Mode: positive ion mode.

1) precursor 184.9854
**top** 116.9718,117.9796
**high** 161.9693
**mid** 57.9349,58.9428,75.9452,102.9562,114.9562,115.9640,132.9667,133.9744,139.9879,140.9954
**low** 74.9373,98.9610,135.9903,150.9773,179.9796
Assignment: Likely inorganic or metal-containing ion. Estimated probability 0.80. tR 8.6 min.

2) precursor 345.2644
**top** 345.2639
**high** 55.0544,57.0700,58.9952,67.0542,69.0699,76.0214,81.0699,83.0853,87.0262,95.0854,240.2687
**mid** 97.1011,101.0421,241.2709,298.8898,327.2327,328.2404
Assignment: Likely formula C19H37NO2S ([M+H]+, ion C19H38NO2S+). Likely class: Carboxylic acids and derivatives. What was isolated is the M+1 isotope of that ion. Estimated probability 0.88. tR 8.5 min.

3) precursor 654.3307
**top** 581.2418 [C29H43O8P2+],637.3040 [C33H51O8P2+]
**high** 57.0701 [C4H9+],83.0491 [C5H7O+],147.1167 [C11H15+],337.0231 [C11H15O8P2+]
**mid** 239.0460 [C11H12O4P+],393.0850 [C15H23O8P2+],469.1171 [C21H27O8P2+],525.1794 [C25H35O8P2+]
**low** 55.0544,91.0655,105.0700,141.0696,151.0157,159.0803,175.0150,227.0469
Assignment: [M+NH4]+ of C33H50O8P2; best candidate, uncertain: CC(C)(C)c1ccc(OP2(=O)OCC3(CO2)COP(=O)(Oc2ccc(C(C)(C)C)cc2C(C)(C)C)OC3)c(C(C)(C)C)c1. Estimated probability 0.51. tR 8.6 min.
Ranked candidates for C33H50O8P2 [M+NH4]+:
CC(C)(C)c1ccc(OP2(=O)OCC3(CO2)COP(=O)(Oc2ccc(C(C)(C)C)cc2C(C)(C)C)OC3)c(C(C)(C)C)c1: 51%
none of these: 49%

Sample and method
Sample origin: Mus musculus
Instrument: Q Exactive
This injection: genotype: wild type; extract: 70% methanol; material: jejunum
Study: BAAT knockout mouse metabolome
Keywords: Mouse, bile acid, BAAT
